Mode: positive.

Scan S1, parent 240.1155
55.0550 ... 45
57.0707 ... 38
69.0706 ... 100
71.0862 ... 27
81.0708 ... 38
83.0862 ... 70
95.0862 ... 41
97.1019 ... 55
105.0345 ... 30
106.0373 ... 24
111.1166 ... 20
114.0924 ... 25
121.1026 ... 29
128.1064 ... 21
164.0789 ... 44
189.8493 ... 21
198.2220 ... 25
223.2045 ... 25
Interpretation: Tentative composition C13H19ClNO+. Estimated probability 0.63. RT 9.2 min.
Annotated peaks: 128.1064: C7H14NO+ loss of C6H5Cl; 114.0924: C6H12NO+ loss of C7H7Cl; 111.1166: C8H15+ loss of C5H4ClNO; 105.0345: C7H5O+ loss of C6H14ClN; 97.1019: C7H13+ loss of C6H6ClNO; 95.0862: C7H11+ loss of C6H8ClNO; 83.0862: C6H11+ loss of C7H8ClNO; 81.0708: C6H9+ loss of C7H10ClNO; 71.0862: C5H11+ loss of C8H8ClNO; 69.0706: C5H9+ loss of C8H10ClNO; 57.0707: C4H9+ loss of C9H10ClNO; 55.0550: C4H7+ loss of C9H12ClNO
Chance of each structure for C13H18ClNO [M+H]+: N-(6-chlorohexyl)benzamide, O=C(NCCCCCCCl)c1ccccc1: 0.17; other: 0.83

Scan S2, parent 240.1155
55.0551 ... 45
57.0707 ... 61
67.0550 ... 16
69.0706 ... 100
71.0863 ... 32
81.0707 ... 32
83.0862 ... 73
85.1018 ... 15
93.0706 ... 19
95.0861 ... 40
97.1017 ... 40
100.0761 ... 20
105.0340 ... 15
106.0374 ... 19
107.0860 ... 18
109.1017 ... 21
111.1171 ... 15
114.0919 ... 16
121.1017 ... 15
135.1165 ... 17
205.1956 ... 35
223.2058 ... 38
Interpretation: Tentative composition C13H19ClNO+. Estimated probability 0.53. RT 9.2 min.
Annotated peaks: 135.1165: C10H15+ loss of C3H4ClNO; 121.1017: C9H13+ loss of C4H6ClNO; 114.0919: C6H12NO+ loss of C7H7Cl; 111.1171: C8H15+ loss of C5H4ClNO; 109.1017: C8H13+ loss of C5H6ClNO; 107.0860: C8H11+ loss of C5H8ClNO; 105.0340: C7H5O+ loss of C6H14ClN; 100.0761: C5H10NO+ loss of C8H9Cl; 97.1017: C7H13+ loss of C6H6ClNO; 95.0861: C7H11+ loss of C6H8ClNO; 93.0706: C7H9+ loss of C6H10ClNO; 85.1018: C6H13+ loss of C7H6ClNO; 83.0862: C6H11+ loss of C7H8ClNO; 81.0707: C6H9+ loss of C7H10ClNO; 71.0863: C5H11+ loss of C8H8ClNO; 69.0706: C5H9+ loss of C8H10ClNO; 67.0550: C5H7+ loss of C8H12ClNO; 57.0707: C4H9+ loss of C9H10ClNO; 55.0551: C4H7+ loss of C9H12ClNO

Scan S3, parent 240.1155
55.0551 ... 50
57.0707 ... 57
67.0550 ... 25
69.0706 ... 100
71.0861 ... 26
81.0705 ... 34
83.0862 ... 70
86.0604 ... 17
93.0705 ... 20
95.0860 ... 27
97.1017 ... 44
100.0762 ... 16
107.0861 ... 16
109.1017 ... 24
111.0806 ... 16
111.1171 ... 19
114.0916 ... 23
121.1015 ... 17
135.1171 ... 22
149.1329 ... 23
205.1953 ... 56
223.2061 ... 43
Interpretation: Tentative composition C13H19ClNO+. Estimated probability 0.53. RT 9.2 min.
Annotated peaks: 149.1329: C11H17+ loss of C2H2ClNO; 135.1171: C10H15+ loss of C3H4ClNO; 121.1015: C9H13+ loss of C4H6ClNO; 114.0916: C6H12NO+ loss of C7H7Cl; 111.1171: C8H15+ loss of C5H4ClNO; 111.0806: C7H11O+ loss of C6H8ClN; 109.1017: C8H13+ loss of C5H6ClNO; 107.0861: C8H11+ loss of C5H8ClNO; 100.0762: C5H10NO+ loss of C8H9Cl; 97.1017: C7H13+ loss of C6H6ClNO; 95.0860: C7H11+ loss of C6H8ClNO; 93.0705: C7H9+ loss of C6H10ClNO; 86.0604: C4H8NO+ loss of C9H11Cl; 83.0862: C6H11+ loss of C7H8ClNO; 81.0705: C6H9+ loss of C7H10ClNO; 71.0861: C5H11+ loss of C8H8ClNO; 69.0706: C5H9+ loss of C8H10ClNO; 67.0550: C5H7+ loss of C8H12ClNO; 57.0707: C4H9+ loss of C9H10ClNO; 55.0551: C4H7+ loss of C9H12ClNO

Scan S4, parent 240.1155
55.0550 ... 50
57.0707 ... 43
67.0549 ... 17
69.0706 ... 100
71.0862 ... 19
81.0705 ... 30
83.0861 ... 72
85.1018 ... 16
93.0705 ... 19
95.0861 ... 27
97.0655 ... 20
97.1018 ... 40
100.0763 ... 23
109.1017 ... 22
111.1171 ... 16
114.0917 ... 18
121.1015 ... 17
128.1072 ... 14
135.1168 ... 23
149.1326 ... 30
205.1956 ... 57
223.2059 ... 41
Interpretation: Tentative composition C13H19ClNO+. Estimated probability 0.53. RT 9.2 min.
Annotated peaks: 149.1326: C11H17+ loss of C2H2ClNO; 135.1168: C10H15+ loss of C3H4ClNO; 128.1072: C7H14NO+ loss of C6H5Cl; 121.1015: C9H13+ loss of C4H6ClNO; 114.0917: C6H12NO+ loss of C7H7Cl; 111.1171: C8H15+ loss of C5H4ClNO; 109.1017: C8H13+ loss of C5H6ClNO; 100.0763: C5H10NO+ loss of C8H9Cl; 97.1018: C7H13+ loss of C6H6ClNO; 97.0655: C6H9O+ loss of C7H10ClN; 95.0861: C7H11+ loss of C6H8ClNO; 93.0705: C7H9+ loss of C6H10ClNO; 85.1018: C6H13+ loss of C7H6ClNO; 83.0861: C6H11+ loss of C7H8ClNO; 81.0705: C6H9+ loss of C7H10ClNO; 71.0862: C5H11+ loss of C8H8ClNO; 69.0706: C5H9+ loss of C8H10ClNO; 67.0549: C5H7+ loss of C8H12ClNO; 57.0707: C4H9+ loss of C9H10ClNO; 55.0550: C4H7+ loss of C9H12ClNO

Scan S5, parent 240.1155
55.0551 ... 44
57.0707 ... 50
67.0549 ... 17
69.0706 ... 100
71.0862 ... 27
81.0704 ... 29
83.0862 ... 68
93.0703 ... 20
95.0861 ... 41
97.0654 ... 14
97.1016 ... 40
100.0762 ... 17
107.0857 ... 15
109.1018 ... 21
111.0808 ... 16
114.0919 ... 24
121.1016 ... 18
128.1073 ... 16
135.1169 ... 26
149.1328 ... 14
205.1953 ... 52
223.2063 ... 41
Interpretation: Tentative composition C13H19ClNO+. Estimated probability 0.53. RT 9.2 min.
Annotated peaks: 149.1328: C11H17+ loss of C2H2ClNO; 135.1169: C10H15+ loss of C3H4ClNO; 128.1073: C7H14NO+ loss of C6H5Cl; 121.1016: C9H13+ loss of C4H6ClNO; 114.0919: C6H12NO+ loss of C7H7Cl; 111.0808: C7H11O+ loss of C6H8ClN; 109.1018: C8H13+ loss of C5H6ClNO; 107.0857: C8H11+ loss of C5H8ClNO; 100.0762: C5H10NO+ loss of C8H9Cl; 97.1016: C7H13+ loss of C6H6ClNO; 97.0654: C6H9O+ loss of C7H10ClN; 95.0861: C7H11+ loss of C6H8ClNO; 93.0703: C7H9+ loss of C6H10ClNO; 83.0862: C6H11+ loss of C7H8ClNO; 81.0704: C6H9+ loss of C7H10ClNO; 71.0862: C5H11+ loss of C8H8ClNO; 69.0706: C5H9+ loss of C8H10ClNO; 67.0549: C5H7+ loss of C8H12ClNO; 57.0707: C4H9+ loss of C9H10ClNO; 55.0551: C4H7+ loss of C9H12ClNO

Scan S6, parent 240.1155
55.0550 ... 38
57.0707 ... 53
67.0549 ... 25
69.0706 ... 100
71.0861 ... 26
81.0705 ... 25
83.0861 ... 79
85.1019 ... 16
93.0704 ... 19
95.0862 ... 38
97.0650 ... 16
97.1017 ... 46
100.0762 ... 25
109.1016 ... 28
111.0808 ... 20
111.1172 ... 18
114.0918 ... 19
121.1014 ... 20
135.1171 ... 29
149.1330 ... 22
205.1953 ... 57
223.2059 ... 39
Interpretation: Tentative composition C13H19ClNO+. Estimated probability 0.53. RT 9.2 min.
Annotated peaks: 149.1330: C11H17+ loss of C2H2ClNO; 135.1171: C10H15+ loss of C3H4ClNO; 121.1014: C9H13+ loss of C4H6ClNO; 114.0918: C6H12NO+ loss of C7H7Cl; 111.1172: C8H15+ loss of C5H4ClNO; 111.0808: C7H11O+ loss of C6H8ClN; 109.1016: C8H13+ loss of C5H6ClNO; 100.0762: C5H10NO+ loss of C8H9Cl; 97.1017: C7H13+ loss of C6H6ClNO; 97.0650: C6H9O+ loss of C7H10ClN; 95.0862: C7H11+ loss of C6H8ClNO; 93.0704: C7H9+ loss of C6H10ClNO; 85.1019: C6H13+ loss of C7H6ClNO; 83.0861: C6H11+ loss of C7H8ClNO; 81.0705: C6H9+ loss of C7H10ClNO; 71.0861: C5H11+ loss of C8H8ClNO; 69.0706: C5H9+ loss of C8H10ClNO; 67.0549: C5H7+ loss of C8H12ClNO; 57.0707: C4H9+ loss of C9H10ClNO; 55.0550: C4H7+ loss of C9H12ClNO

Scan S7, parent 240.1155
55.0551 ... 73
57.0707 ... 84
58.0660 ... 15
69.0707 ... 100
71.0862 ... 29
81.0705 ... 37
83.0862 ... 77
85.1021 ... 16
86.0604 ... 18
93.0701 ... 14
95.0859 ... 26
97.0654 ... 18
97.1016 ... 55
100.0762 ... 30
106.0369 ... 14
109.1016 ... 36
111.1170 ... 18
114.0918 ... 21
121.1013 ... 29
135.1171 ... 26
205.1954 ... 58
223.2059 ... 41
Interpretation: Tentative composition C13H19ClNO+. Estimated probability 0.53. RT 9.2 min.
Annotated peaks: 135.1171: C10H15+ loss of C3H4ClNO; 121.1013: C9H13+ loss of C4H6ClNO; 114.0918: C6H12NO+ loss of C7H7Cl; 111.1170: C8H15+ loss of C5H4ClNO; 109.1016: C8H13+ loss of C5H6ClNO; 100.0762: C5H10NO+ loss of C8H9Cl; 97.1016: C7H13+ loss of C6H6ClNO; 97.0654: C6H9O+ loss of C7H10ClN; 95.0859: C7H11+ loss of C6H8ClNO; 93.0701: C7H9+ loss of C6H10ClNO; 86.0604: C4H8NO+ loss of C9H11Cl; 85.1021: C6H13+ loss of C7H6ClNO; 83.0862: C6H11+ loss of C7H8ClNO; 81.0705: C6H9+ loss of C7H10ClNO; 71.0862: C5H11+ loss of C8H8ClNO; 69.0707: C5H9+ loss of C8H10ClNO; 58.0660: C3H8N+ loss of C10H11ClO; 57.0707: C4H9+ loss of C9H10ClNO; 55.0551: C4H7+ loss of C9H12ClNO

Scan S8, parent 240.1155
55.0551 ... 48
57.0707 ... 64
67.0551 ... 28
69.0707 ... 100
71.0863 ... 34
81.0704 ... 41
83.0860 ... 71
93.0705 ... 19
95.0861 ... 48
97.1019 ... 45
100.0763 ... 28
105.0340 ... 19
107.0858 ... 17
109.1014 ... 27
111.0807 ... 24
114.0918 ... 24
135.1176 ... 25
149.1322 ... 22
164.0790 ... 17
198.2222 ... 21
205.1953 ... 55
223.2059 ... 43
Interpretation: Tentative composition C13H19ClNO+. Estimated probability 0.53. RT 9.2 min.
Annotated peaks: 149.1322: C11H17+ loss of C2H2ClNO; 135.1176: C10H15+ loss of C3H4ClNO; 114.0918: C6H12NO+ loss of C7H7Cl; 111.0807: C7H11O+ loss of C6H8ClN; 109.1014: C8H13+ loss of C5H6ClNO; 107.0858: C8H11+ loss of C5H8ClNO; 105.0340: C7H5O+ loss of C6H14ClN; 100.0763: C5H10NO+ loss of C8H9Cl; 97.1019: C7H13+ loss of C6H6ClNO; 95.0861: C7H11+ loss of C6H8ClNO; 93.0705: C7H9+ loss of C6H10ClNO; 83.0860: C6H11+ loss of C7H8ClNO; 81.0704: C6H9+ loss of C7H10ClNO; 71.0863: C5H11+ loss of C8H8ClNO; 69.0707: C5H9+ loss of C8H10ClNO; 67.0551: C5H7+ loss of C8H12ClNO; 57.0707: C4H9+ loss of C9H10ClNO; 55.0551: C4H7+ loss of C9H12ClNO

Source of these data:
Source given for the study: chemicals
Mass spectrometer: Q Exactive Plus
Dose: 1 uM
Time: 45 min
Setting: Glass surface
Material: carnitine
Data set: Swabbing Project Massive Documents data
